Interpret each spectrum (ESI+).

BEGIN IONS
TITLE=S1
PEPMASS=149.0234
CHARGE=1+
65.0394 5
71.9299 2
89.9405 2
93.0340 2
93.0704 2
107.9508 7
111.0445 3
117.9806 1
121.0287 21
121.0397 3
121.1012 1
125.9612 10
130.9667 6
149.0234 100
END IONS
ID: Reads as inorganic or metal-containing ion. Eluted at 2.3 min.

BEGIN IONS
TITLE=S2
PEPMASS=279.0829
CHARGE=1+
92.0498 3
108.0448 11
122.0715 3
124.0873 18
149.0234 43 C8H5O3+ loss of C4H11NaO3
156.0117 16
204.0439 36
213.1137 4
219.0571 5
261.0733 53 C12H14NaO5+ loss of H2O
279.0861 100 C12H16NaO6+ precursor
END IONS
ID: Tentative composition C12H16NaO6+. Eluted at 3.0 min.

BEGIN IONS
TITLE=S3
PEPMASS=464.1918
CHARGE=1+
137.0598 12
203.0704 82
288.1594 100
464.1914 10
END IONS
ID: Ion formula C23H30NO9+; adduct and structure open. Eluted at 3.8 min.

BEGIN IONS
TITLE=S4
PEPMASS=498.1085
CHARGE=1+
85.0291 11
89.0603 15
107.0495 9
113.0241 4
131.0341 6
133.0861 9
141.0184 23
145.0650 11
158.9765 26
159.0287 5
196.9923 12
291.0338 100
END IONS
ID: By mass alone: 133.0861 C6H13O3+, 107.0495 C7H7O+, 89.0603 C4H9O2+, 85.0291 C4H5O2+. Eluted at 3.8 min.

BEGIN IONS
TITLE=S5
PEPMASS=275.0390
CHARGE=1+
91.0548 7 C7H7+ loss of C9H6Cl2
129.0702 12 C10H9+ loss of C6H4Cl2
158.9765 100 C7H5Cl2+ loss of C9H8
185.0711 8
275.0394 12 C16H13Cl2+ precursor
END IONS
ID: Tentative composition C16H13Cl2+. Eluted at 4.5 min.

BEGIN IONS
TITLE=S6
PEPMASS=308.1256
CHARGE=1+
92.0500 16 C6H6N+
94.0657 10 C6H8N+
115.0544 7 C9H7+ loss of C8H12NNaO3
120.0447 14 C7H6NO+ loss of C10H13NaO2
126.9976 4
130.9558 4
146.0605 5 C9H8NO+ loss of C8H11NaO2
160.0763 6 C10H10NO+ loss of C7H9NaO2
160.9738 6
186.9894 6
236.2046 4
251.7819 5
289.8491 5
308.1252 100 C17H19NNaO3+ precursor
END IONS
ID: Likely Piperine, O=C(C=CC=Cc1ccc2c(c1)OCO2)N1CCCCC1 (C17H19NO3, [M+Na]+). Likely class: Benzodioxoles. Another ion of the same compound would help confirm this. Eluted at 5.4 min.

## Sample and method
Sample origin: Homo sapiens
Acquired on: Q Exactive
Method: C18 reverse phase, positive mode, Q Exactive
Material: blood plasma
Clinical group: healthy
Extract: methanol-water (4:1)
Data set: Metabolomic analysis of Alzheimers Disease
